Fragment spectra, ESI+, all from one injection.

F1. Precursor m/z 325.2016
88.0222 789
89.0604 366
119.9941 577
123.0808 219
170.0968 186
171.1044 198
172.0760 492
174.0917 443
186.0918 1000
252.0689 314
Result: Ion formula probably C18H29O5+. This spectrum alone may not be enough to confirm it. Much of the strong signal is not assigned to this ion. Retention 17.8 min.

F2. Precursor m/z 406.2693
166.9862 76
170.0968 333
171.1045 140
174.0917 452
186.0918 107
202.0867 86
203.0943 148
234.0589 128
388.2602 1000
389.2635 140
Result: Losses from the precursor: H2O to 388.2602. Tentative formulas, best first: C22H36N3O4+, score 0.68. Top candidate: [M+H]+ of C22H35N3O4. Assuming C22H36N3O4+: main product ions: 388.2602 C22H34N3O3+, 202.0867 C12H12NO2+, 186.0918 C12H12NO+. Retention 17.8 min.

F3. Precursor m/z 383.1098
104.0535 217 <C4H10NS+>
170.0968 1000
171.1037 313
172.0761 184 <C11H10NO+>
174.0917 913
175.0976 162
186.0917 276 <C12H12NO+>
202.0868 250 <C12H12NO2+>
234.0589 290 <C12H12NO2S+>
252.0693 276 <C12H14NO3S+>
Result: Tentatively CSCCC(NS(=O)(=O)c1cccc2c(N(C)C)cccc12)C(=O)O (C17H22N2O4S2, [M+H]+). Retention 17.8 min.
Candidates for C17H22N2O4S2 [M+H]+, with the chance of each: CSCCC(NS(=O)(=O)c1cccc2c(N(C)C)cccc12)C(=O)O: 0.59; not listed: 0.41

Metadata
Source given for the study: environmental samples
Method: amino acid targeted analysis
Material: fracking fluid
Title: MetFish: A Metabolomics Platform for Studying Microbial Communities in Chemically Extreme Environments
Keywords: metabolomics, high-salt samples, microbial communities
